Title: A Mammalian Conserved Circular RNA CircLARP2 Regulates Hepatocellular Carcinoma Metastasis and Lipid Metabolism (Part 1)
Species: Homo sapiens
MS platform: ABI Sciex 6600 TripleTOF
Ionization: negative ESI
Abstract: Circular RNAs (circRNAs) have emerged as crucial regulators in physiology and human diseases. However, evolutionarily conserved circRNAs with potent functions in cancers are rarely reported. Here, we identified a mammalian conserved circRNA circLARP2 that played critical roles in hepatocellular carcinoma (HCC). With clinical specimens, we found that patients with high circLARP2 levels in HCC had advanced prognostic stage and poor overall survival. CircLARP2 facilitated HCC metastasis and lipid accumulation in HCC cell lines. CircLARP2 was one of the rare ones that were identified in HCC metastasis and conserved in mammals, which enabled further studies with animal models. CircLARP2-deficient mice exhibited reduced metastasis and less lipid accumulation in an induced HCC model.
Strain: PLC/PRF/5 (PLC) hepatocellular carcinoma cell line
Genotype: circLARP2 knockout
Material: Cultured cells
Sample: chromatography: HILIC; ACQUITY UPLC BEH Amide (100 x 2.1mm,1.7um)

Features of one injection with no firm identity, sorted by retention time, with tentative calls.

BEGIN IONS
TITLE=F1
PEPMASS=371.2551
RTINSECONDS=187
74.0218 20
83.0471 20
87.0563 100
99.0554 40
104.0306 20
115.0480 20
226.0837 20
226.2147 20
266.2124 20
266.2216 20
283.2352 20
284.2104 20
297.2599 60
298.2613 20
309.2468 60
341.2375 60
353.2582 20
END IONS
The ion is C19H35N2O5-. This scan alone may not settle the call.

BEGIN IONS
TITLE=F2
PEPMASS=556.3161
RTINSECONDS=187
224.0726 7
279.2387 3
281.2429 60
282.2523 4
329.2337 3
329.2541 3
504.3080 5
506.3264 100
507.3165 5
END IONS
The ion is C26H52ClNO7P-.

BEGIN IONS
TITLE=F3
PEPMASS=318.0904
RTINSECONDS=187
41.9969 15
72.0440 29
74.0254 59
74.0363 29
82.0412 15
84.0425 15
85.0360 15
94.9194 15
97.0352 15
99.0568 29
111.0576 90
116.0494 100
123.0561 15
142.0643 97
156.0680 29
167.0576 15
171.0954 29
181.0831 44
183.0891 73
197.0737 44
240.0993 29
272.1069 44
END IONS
Small ions: 99.0568 C4H7N2O-, 74.0254 C2H4NO2-, 72.0440 C3H6NO-. Often a marker: 74.0254 (glycinate); isomers are possible. No confident formula. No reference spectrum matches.

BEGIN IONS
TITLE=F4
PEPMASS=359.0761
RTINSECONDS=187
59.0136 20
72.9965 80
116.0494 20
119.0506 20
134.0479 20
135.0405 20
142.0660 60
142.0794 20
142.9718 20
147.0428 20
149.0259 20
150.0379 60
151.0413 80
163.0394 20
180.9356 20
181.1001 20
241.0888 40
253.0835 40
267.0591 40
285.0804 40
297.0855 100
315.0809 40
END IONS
Tentative composition C18H15O8-. This scan alone may not settle the call. Some main peaks are unassigned, so the spectrum may be mixed.

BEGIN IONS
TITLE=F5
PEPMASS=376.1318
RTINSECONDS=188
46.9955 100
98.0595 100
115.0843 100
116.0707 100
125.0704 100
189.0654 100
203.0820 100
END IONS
Tentative composition C21H18N3O4-. This scan alone may not settle the call. Estimated probability 0.75.
Peak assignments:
  m/z 98.0595 C5H8NO-
  m/z 116.0707 C5H10NO2-
  m/z 125.0704 C6H9N2O-
  m/z 189.0654 C10H9N2O2-
  m/z 203.0820 C11H11N2O2-

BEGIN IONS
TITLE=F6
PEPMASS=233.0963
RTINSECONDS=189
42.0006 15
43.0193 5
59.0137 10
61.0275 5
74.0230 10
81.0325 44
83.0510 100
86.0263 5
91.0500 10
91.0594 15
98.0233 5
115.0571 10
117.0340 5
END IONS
Small ions: 83.0510 C5H7O-, 74.0230 C2H4NO2-, 59.0137 C2H3O2-. No confident formula. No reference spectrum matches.

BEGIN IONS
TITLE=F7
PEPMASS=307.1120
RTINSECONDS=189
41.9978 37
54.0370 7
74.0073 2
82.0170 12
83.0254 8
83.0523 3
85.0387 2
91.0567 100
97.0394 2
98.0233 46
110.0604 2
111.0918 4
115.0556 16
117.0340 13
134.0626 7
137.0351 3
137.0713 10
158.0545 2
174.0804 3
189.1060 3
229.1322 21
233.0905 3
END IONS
The ion is C15H19N2O3S-. Estimated probability 0.94.
Peak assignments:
  m/z 41.9978 CNO-
  m/z 83.0254 C3H3N2O-
  m/z 98.0233 C4H4NO2-
  m/z 111.0918 C6H11N2-
  m/z 115.0556 C9H7-
  m/z 117.0340 C8H5O-
  m/z 134.0626 C5H12NOS-
  m/z 137.0713 C7H9N2O-
  m/z 229.1322 C14H17N2O-

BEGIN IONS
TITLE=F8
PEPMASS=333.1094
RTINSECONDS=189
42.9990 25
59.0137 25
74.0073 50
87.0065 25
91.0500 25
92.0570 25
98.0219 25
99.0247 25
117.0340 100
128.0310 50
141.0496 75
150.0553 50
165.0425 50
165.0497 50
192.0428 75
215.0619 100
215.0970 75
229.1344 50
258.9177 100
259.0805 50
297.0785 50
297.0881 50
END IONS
Neutral losses: 2 H2O to 297.0881. Small ions: 59.0137 C2H3O2-. No confident formula. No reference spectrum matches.

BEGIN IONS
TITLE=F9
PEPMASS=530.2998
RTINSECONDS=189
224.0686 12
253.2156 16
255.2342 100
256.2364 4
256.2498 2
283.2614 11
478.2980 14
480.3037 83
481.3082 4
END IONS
Probably LPC 16:0, C24H50NO7P, as [M+Cl]-. Estimated probability 0.83.
Peak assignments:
  m/z 253.2156 C16H29O2-
  m/z 255.2342 C16H31O2-
  m/z 283.2614 C18H35O2-

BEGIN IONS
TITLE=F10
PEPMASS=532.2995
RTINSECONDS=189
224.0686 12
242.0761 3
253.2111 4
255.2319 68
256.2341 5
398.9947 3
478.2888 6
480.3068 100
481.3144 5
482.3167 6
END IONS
Tentatively the lipid LPC 16:0 (C24H50NO7P, [M+Cl]-). What was isolated is the M+2 isotope of that ion. Estimated probability 0.68.

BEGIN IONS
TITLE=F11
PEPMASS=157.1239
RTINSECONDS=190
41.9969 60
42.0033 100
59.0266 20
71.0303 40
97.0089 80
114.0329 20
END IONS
Tentative composition C9H17O2-. Some main peaks are unassigned, so the spectrum may be mixed. The spectrum may be mixed.

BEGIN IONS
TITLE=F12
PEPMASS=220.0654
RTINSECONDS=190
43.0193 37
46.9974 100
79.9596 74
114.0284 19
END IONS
[M-H]- of C8H15NO4S; best candidate, uncertain: N-lactoyl-Methionine, CSCCC(NC(=O)C(C)O)C(=O)O. Likely class: Carboxylic acids and derivatives. This scan alone may not settle the call. Estimated probability 0.61.
Candidates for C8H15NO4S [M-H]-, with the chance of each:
  61% N-lactoyl-Methionine, CSCCC(NC(=O)C(C)O)C(=O)O
  39% none of these
Peak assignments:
  m/z 43.0193 C2H3O-
  m/z 46.9974 CH3S-

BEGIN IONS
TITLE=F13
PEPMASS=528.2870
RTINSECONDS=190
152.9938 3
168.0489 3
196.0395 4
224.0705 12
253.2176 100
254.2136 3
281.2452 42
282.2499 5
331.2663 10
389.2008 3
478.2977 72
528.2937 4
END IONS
Probably LPC 16:1, C24H48NO7P, as [M+Cl]-. Estimated probability 0.77.
Peak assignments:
  m/z 253.2176 C16H29O2-
  m/z 281.2452 C18H33O2-

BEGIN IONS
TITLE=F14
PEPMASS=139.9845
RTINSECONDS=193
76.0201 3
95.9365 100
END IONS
Tentative composition C2H6NO2S2-. This scan alone may not settle the call. Some main peaks are unassigned, so the spectrum may be mixed.

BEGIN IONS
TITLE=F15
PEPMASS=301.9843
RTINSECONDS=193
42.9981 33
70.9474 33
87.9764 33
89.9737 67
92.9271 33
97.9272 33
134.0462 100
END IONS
Likely inorganic or metal-containing ion. Estimated probability 0.65. The spectrum may be mixed.

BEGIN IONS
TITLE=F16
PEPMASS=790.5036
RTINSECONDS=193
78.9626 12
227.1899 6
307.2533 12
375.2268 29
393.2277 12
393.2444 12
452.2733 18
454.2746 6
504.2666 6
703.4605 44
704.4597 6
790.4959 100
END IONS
The ion is C44H73NO9P-. Likely class: Glycerophospholipids. Estimated probability 0.96.
Peak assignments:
  m/z 393.2277 C22H33O6-
  m/z 454.2746 C24H41NO5P-
  m/z 504.2666 C24H43NO8P-
  m/z 704.4597 C40H67NO7P-
  m/z 790.4959 precursor

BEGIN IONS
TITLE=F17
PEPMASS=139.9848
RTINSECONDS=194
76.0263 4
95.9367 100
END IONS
Tentative composition C2H6NO2S2-. This scan alone may not settle the call. Some main peaks are unassigned, so the spectrum may be mixed.

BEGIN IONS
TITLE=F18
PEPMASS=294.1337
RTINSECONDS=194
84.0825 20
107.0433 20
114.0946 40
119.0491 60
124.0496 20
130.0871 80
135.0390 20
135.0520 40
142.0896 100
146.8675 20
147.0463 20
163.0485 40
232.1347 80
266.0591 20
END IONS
Ion C15H20NO5-, likely [M-H]- of C15H21NO5; structure open. Likely class: Carboxylic acids and derivatives. Estimated probability 0.90.
Candidates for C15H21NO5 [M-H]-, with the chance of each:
  11% CC(C)CC(NC(Cc1ccc(O)cc1)C(=O)O)C(=O)O
  5% CCC(C)C(NC(Cc1ccc(O)cc1)C(=O)O)C(=O)O
  84% none of these
Peak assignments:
  m/z 84.0825 C5H10N-
  m/z 119.0491 C8H7O-
  m/z 130.0871 C6H12NO2-
  m/z 232.1347 C14H18NO2-

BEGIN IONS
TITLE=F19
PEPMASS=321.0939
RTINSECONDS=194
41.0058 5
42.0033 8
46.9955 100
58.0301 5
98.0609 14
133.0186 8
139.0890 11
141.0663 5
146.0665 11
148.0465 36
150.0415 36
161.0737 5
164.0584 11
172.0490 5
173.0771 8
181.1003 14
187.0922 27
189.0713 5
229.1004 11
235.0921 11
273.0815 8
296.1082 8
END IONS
Likely CSCCC(NC(=O)C(CCSC)NC(C)=O)C(=O)O or a close isomer (C12H22N2O4S2, [M-H]-). Likely class: Carboxylic acids and derivatives. Estimated probability 0.70.
Candidates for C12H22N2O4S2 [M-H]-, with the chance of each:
  70% CSCCC(NC(=O)C(CCSC)NC(C)=O)C(=O)O
  30% none of these
Peak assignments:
  m/z 46.9955 CH3S-
  m/z 58.0301 C2H4NO-
  m/z 98.0609 C5H8NO-
  m/z 141.0663 C6H9N2O2-
  m/z 150.0415 C5H12NS2-
  m/z 161.0737 C6H13N2OS-
  m/z 181.1003 C6H17N2O2S-
  m/z 189.0713 C7H13N2O2S-
  m/z 229.1004 C10H17N2O2S-
  m/z 235.0921 C9H19N2OS2-

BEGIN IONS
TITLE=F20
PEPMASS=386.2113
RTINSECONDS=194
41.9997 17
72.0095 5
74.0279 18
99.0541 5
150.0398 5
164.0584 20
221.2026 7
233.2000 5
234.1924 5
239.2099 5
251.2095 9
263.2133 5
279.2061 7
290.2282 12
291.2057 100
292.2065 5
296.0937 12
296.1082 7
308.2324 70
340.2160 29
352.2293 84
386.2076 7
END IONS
Ion C18H32N3O4S-, likely [M-H]- of C18H33N3O4S; structure open. Likely class: Carboxylic acids and derivatives. This scan alone may not settle the call. Estimated probability 0.83.
Peak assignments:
  m/z 41.9997 CNO-
  m/z 72.0095 C2H2NO2-
  m/z 221.2026 C14H25N2-
  m/z 233.2000 C15H25N2-
  m/z 239.2099 C14H27N2O-
  m/z 279.2061 C16H27N2O2-
  m/z 291.2057 C17H27N2O2-
  m/z 308.2324 C17H30N3O2-
  m/z 386.2076 precursor

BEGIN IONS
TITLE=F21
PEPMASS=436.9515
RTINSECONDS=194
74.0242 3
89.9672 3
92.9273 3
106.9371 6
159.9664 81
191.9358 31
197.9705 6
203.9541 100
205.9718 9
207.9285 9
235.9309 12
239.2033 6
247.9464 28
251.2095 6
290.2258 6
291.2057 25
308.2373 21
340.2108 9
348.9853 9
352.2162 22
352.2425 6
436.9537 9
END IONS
Likely inorganic or metal-containing ion. Estimated probability 0.65.

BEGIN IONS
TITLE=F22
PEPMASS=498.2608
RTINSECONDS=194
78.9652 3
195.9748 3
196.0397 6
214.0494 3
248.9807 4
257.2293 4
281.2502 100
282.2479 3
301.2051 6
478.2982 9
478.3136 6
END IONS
Tentative composition C25H41NO7P-. This scan alone may not settle the call.
